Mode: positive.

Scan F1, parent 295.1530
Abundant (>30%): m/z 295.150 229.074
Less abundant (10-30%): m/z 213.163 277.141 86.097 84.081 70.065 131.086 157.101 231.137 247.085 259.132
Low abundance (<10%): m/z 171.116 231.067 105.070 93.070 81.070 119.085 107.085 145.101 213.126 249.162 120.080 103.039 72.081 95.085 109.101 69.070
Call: Neutral losses: 2 H2O to 259.132, CH2O2 + H2O to 231.137. Small ions: 157.101 C12H13+, 145.101 C11H13+, 131.086 C10H11+, 119.085 C9H11+, 109.101 C8H13+, 107.085 C8H11+, 105.070 C8H9+, 103.039 C4H7O3+, 95.085 C7H11+, 93.070 C7H9+, 86.097 C5H12N+, 84.081 C5H10N+, 81.070 C6H9+, 72.081 C4H10N+, 70.065 C4H8N+, 69.070 C5H9+. No confident formula. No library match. Observed at 2.4 min.

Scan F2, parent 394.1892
Abundant (>30%): m/z 231.174 [C16H23O+ (loss of C4H5NO6)] 213.164 [C16H21+ (loss of C4H7NO7)] 313.146 86.097
Less abundant (10-30%): m/z 200.139 232.178 331.157 295.136
Low abundance (<10%): m/z 214.167 120.081 314.149 155.118 183.113 131.085 [C10H11+] 259.169 [C17H23O2+ (loss of C3H5NO5)] 72.081 166.085 [C9H12NO2+] 70.065 84.081 228.134 149.096 [C10H13O+] 141.103 201.143 359.153 157.101 129.102 95.085 203.179
Call: Ion formula probably C20H28NO7+. A better scan would help confirm this. Observed at 2.4 min.

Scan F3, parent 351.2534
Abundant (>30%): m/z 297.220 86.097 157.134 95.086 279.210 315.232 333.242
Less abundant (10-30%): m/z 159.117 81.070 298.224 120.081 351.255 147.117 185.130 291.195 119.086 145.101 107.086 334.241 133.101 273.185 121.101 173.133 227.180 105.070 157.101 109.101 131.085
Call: Neutral losses: H2O to 333.242, 2 H2O to 315.232, 3 H2O to 297.220. Small ions: 173.133 C13H17+, 159.117 C12H15+, 147.117 C11H15+, 145.101 C11H13+, 133.101 C10H13+, 131.085 C10H11+, 120.081 C8H10N+, 119.086 C9H11+, 109.101 C8H13+, 107.086 C8H11+, 105.070 C8H9+, 95.086 C7H11+, 86.097 C5H12N+, 81.070 C6H9+. No confident formula. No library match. Observed at 2.4 min.

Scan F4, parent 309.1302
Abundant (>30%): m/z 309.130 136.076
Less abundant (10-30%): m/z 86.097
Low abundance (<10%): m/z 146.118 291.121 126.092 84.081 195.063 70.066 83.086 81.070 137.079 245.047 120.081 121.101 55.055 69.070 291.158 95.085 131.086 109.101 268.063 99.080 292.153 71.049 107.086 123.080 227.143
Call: Neutral losses: H2O to 291.121. Small ions: 131.086 C10H11+, 120.081 C8H10N+, 109.101 C8H13+, 107.086 C8H11+, 95.085 C7H11+, 86.097 C5H12N+, 84.081 C5H10N+, 83.086 C6H11+, 81.070 C6H9+, 70.066 C4H8N+, 69.070 C5H9+, 55.055 C4H7+. Formula candidates: C11H21N2O8+ (score 0.49, explains 83%); C12H25N2O3S2+ (score 0.11, explains 88%). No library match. Observed at 2.4 min.

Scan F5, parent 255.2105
Abundant (>30%): m/z 255.211 [C19H27+ precursor] 173.133 [C13H17+ (loss of C6H10)]
Less abundant (10-30%): m/z 81.070 [C6H9+ (loss of C13H18)] 159.117 [C12H15+ (loss of C7H12)] 145.101 [C11H13+ (loss of C8H14)] 135.117 [C10H15+ (loss of C9H12)] 196.043 147.117 [C11H15+ (loss of C8H12)] 121.101 219.139 133.101 [C10H13+ (loss of C9H14)] 182.027 119.086 [C9H11+ (loss of C10H16)] 93.070 [C7H9+ (loss of C12H18)] 83.086 [C6H11+ (loss of C13H16)] 113.006 105.070 [C8H9+ (loss of C11H18)] 109.101 [C8H13+ (loss of C11H14)]
Low abundance (<10%): m/z 95.086 [C7H11+ (loss of C12H16)] 213.923 107.086 [C8H11+ (loss of C11H16)] 131.086 [C10H11+ (loss of C9H16)] 174.136 117.070 [C9H9+ (loss of C10H18)] 161.133 [C12H17+ (loss of C7H10)] 147.081 155.016 212.088
Call: Ion formula probably C19H27+. Observed at 2.4 min.

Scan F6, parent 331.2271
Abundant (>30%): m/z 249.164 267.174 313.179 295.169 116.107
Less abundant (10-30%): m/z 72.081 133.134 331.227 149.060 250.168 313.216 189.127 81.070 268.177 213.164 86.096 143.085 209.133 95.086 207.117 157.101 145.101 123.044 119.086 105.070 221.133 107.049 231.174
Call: Neutral losses: H2O to 313.216. Small ions: 157.101 C12H13+, 145.101 C11H13+, 143.085 C11H11+, 133.134 C6H17N2O+, 119.086 C9H11+, 105.070 C8H9+, 95.086 C7H11+, 86.096 C5H12N+, 81.070 C6H9+, 72.081 C4H10N+. No confident formula. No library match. Observed at 2.5 min.

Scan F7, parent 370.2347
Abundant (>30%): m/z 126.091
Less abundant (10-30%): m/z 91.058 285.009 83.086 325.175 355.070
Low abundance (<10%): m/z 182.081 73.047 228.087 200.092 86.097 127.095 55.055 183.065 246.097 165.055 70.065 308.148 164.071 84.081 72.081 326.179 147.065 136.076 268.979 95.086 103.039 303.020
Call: Small ions: 86.097 C5H12N+, 83.086 C6H11+, 55.055 C4H7+. No confident formula. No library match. Observed at 2.5 min.

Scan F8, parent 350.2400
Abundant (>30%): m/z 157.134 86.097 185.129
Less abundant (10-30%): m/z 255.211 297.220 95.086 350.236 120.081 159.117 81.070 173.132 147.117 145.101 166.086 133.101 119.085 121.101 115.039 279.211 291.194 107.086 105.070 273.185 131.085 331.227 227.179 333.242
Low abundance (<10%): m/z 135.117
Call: Small ions: 147.117 C11H15+, 145.101 C11H13+, 135.117 C10H15+, 133.101 C10H13+, 131.085 C10H11+, 120.081 C8H10N+, 119.085 C9H11+, 115.039 C5H7O3+, 107.086 C8H11+, 105.070 C8H9+, 95.086 C7H11+, 86.097 C5H12N+, 81.070 C6H9+. No confident formula. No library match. Observed at 2.5 min.

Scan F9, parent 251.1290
Abundant (>30%): m/z 191.107 [C12H15O2+ (loss of C2H4O2)] 193.086 [C11H13O3+ (loss of C3H6O)] 251.125 [C14H19O4+ precursor] 149.096 [C10H13O+ (loss of C4H6O3)] 59.050 [C3H7O+ (loss of C11H12O3)] 215.107 [C14H15O2+ (loss of 2 H2O)] 205.123 [C13H17O2+ (loss of CH2O2)] 187.112 [C13H15O+ (loss of CH2O2 + H2O)]
Less abundant (10-30%): m/z 233.117 [C14H17O3+ (loss of H2O)] 169.101 [C13H13+ (loss of CH6O4)] 104.107 113.964 145.101 [C11H13+ (loss of C3H6O4)] 131.086 [C10H11+ (loss of C4H8O4)] 173.096 [C12H13O+ (loss of C2H6O3)] 105.070 [C8H9+ (loss of C6H10O4)] 137.060 [C8H9O2+ (loss of C6H10O2)] 192.110 81.070 [C6H9+ (loss of C8H10O4)] 109.065 [C7H9O+ (loss of C7H10O3)] 107.049 [C7H7O+ (loss of C7H12O3)] 95.086 [C7H11+ (loss of C7H8O4)] 151.076 [C9H11O2+ (loss of C5H8O2)] 93.070 [C7H9+ (loss of C7H10O4)] 226.954 91.054 [C7H7+ (loss of C7H12O4)] 187.148 135.080 [C9H11O+ (loss of C5H8O3)]
Call: C14H19O4+; most likely C14H18O4 as [M+H]+. No structure assigned. Observed at 2.5 min.

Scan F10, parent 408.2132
Abundant (>30%): m/z 86.097 [C5H12N+] 120.081 [C8H10N+]
Less abundant (10-30%): m/z 215.139 [C10H19N2O3+ (loss of C10H11NO3)] 166.086 [C9H12NO2+] 243.134 [C11H19N2O4+ (loss of C9H11NO2)] 72.081 [C4H10N+] 70.066 [C4H8N+] 132.102 [C6H14NO2+] 196.144 [C10H18N3O+] 84.081 [C5H10N+]
Low abundance (<10%): m/z 277.117 [C14H17N2O4+ (loss of C6H13NO2)] 84.044 [C4H6NO+] 197.129 [C10H17N2O2+] 129.102 [C6H13N2O+] 231.113 [C13H15N2O2+ (loss of C7H15NO4)] 83.061 [C4H7N2+] 102.055 [C4H8NO2+] 230.129 [C13H16N3O+ (loss of C7H14O5)] 143.118 [C7H15N2O+] 408.208 389.219 87.100 69.070 [C5H9+] 214.155 [C10H20N3O2+ (loss of C10H10O4)] 224.140 [C11H18N3O2+ (loss of C9H12O4)] 101.071 123.081 129.066
Call: Tentatively Ile-Glu-Phe, CCC(C)C(N)C(=O)NC(CCC(=O)O)C(=O)NC(Cc1ccccc1)C(=O)O or a related isomer (C20H29N3O6, [M+H]+). Observed at 2.5 min.
Chance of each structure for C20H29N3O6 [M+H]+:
- Ile-Glu-Phe, CCC(C)C(N)C(=O)NC(CCC(=O)O)C(=O)NC(Cc1ccccc1)C(=O)O: 0.34
- Leu-Glu-Phe, CC(C)CC(N)C(=O)NC(CCC(=O)O)C(=O)NC(Cc1ccccc1)C(=O)O: 0.09
- Glu-Ile-Phe, CCC(C)C(NC(=O)C(N)CCC(=O)O)C(=O)NC(Cc1ccccc1)C(=O)O: 0.04
- none of these: 0.53

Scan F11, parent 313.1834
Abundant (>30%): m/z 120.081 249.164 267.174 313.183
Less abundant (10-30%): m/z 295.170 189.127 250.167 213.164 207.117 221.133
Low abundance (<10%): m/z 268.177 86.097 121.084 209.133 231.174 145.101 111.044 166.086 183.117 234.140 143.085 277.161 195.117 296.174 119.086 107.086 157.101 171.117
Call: Small ions: 119.086 C9H11+, 86.097 C5H12N+. No confident formula. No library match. Observed at 2.5 min.

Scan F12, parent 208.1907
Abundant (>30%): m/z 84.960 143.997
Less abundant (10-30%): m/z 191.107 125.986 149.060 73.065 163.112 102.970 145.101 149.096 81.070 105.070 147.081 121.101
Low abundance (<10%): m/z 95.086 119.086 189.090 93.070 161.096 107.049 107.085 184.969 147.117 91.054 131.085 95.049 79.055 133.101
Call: Ion formula probably C10H26NO3+. The call may need more than this one scan. Much of the strong signal is not assigned to this ion. Observed at 2.5 min.

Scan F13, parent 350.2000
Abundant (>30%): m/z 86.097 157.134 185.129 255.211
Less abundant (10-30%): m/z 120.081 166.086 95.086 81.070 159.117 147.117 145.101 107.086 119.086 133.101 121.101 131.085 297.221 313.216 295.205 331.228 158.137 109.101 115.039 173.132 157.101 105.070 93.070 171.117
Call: Small ions: 173.132 C13H17+, 171.117 C13H15+, 159.117 C12H15+, 157.101 C12H13+, 147.117 C11H15+, 145.101 C11H13+, 133.101 C10H13+, 131.085 C10H11+, 120.081 C8H10N+, 119.086 C9H11+, 115.039 C5H7O3+, 109.101 C8H13+, 107.086 C8H11+, 105.070 C8H9+, 95.086 C7H11+, 93.070 C7H9+, 86.097 C5H12N+, 81.070 C6H9+. No confident formula. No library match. Observed at 2.5 min.

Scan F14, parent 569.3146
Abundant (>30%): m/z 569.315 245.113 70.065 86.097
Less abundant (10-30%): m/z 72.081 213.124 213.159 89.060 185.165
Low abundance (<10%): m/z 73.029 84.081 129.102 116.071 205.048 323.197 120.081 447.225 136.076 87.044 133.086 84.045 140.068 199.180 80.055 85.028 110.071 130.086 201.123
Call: Small ions: 120.081 C8H10N+, 116.071 C5H10NO2+, 89.060 C4H9O2+, 87.044 C4H7O2+, 86.097 C5H12N+, 84.081 C5H10N+, 84.045 C4H6NO+, 73.029 C3H5O2+, 72.081 C4H10N+, 70.065 C4H8N+. No confident formula. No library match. Observed at 2.5 min.

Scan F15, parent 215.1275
Abundant (>30%): m/z 215.128 [C11H19O4+ precursor] 133.101 [C10H13+ (loss of CH6O4)] 151.112 [C10H15O+ (loss of CH2O2 + H2O)]
Less abundant (10-30%): m/z 109.101 [C8H13+ (loss of C3H6O4)] 161.096 [C11H13O+ (loss of 3 H2O)] 91.054 [C7H7+ (loss of C4H12O4)] 107.086 [C8H11+ (loss of C3H8O4)] 134.104
Low abundance (<10%): m/z 179.107 [C11H15O2+ (loss of 2 H2O)] 197.116 [C11H17O3+ (loss of H2O)] 105.070 [C8H9+ (loss of C3H10O4)] 86.060 67.055 [C5H7+ (loss of C6H12O4)] 81.070 [C6H9+ (loss of C5H10O4)] 143.086 [C11H11+ (loss of H8O4)] 93.070 [C7H9+ (loss of C4H10O4)] 152.115 123.117 [C9H15+ (loss of C2H4O4)] 119.086 [C9H11+ (loss of C2H8O4)] 169.122 [C10H17O2+ (loss of CH2O2)] 95.049 [C6H7O+ (loss of C5H12O3)] 95.086 149.941 83.086 137.096 85.065 162.100 172.977
Call: A weak lead: FA 11:2;O2, C11H18O4, [M+H]+. Observed at 2.5 min.

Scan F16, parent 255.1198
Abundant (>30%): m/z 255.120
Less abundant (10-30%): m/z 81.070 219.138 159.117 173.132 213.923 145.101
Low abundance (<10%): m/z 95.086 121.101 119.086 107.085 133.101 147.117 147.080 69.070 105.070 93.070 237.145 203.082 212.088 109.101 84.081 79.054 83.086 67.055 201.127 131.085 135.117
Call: Small ions: 145.101 C11H13+, 131.085 C10H11+, 119.086 C9H11+, 109.101 C8H13+, 105.070 C8H9+, 95.086 C7H11+, 93.070 C7H9+, 84.081 C5H10N+, 83.086 C6H11+, 81.070 C6H9+, 79.054 C6H7+, 69.070 C5H9+, 67.055 C5H7+. No confident formula. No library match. Observed at 2.5 min.

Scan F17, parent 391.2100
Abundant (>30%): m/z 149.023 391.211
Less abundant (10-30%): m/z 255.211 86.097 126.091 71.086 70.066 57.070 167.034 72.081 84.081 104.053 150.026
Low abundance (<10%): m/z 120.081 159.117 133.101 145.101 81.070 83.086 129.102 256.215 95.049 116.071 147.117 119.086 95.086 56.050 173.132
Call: Small ions: 159.117 C12H15+, 147.117 C11H15+, 145.101 C11H13+, 133.101 C10H13+, 120.081 C8H10N+, 119.086 C9H11+, 116.071 C5H10NO2+, 95.086 C7H11+, 86.097 C5H12N+, 84.081 C5H10N+, 83.086 C6H11+, 81.070 C6H9+, 72.081 C4H10N+, 71.086 C5H11+, 70.066 C4H8N+, 57.070 C4H9+, 56.050 C3H6N+. No confident formula. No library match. Observed at 2.5 min.

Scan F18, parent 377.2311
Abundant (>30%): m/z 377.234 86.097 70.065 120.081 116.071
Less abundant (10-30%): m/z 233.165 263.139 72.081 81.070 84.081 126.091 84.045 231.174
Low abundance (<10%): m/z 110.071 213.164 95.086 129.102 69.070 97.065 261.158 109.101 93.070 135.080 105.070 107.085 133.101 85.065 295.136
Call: Neutral losses: C6H10O4 to 231.174. Small ions: 133.101 C10H13+, 120.081 C8H10N+, 116.071 C5H10NO2+, 109.101 C8H13+, 107.085 C8H11+, 105.070 C8H9+, 95.086 C7H11+, 93.070 C7H9+, 86.097 C5H12N+, 84.081 C5H10N+, 84.045 C4H6NO+, 81.070 C6H9+, 72.081 C4H10N+, 70.065 C4H8N+, 69.070 C5H9+. No confident formula. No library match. Observed at 2.5 min.

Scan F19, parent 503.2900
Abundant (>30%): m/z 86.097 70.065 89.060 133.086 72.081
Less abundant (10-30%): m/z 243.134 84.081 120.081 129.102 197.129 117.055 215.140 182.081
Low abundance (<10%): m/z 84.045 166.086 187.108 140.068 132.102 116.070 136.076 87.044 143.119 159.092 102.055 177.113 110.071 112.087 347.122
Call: Small ions: 143.119 C7H15N2O+, 120.081 C8H10N+, 117.055 C5H9O3+, 116.070 C5H10NO2+, 102.055 C4H8NO2+, 89.060 C4H9O2+, 87.044 C4H7O2+, 86.097 C5H12N+, 84.081 C5H10N+, 84.045 C4H6NO+, 72.081 C4H10N+, 70.065 C4H8N+. No confident formula. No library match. Observed at 2.5 min.

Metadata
Species: Rattus norvegicus
Acquired on: Q Exactive
Material: feces
Data set: ONR RatStudy
Accession: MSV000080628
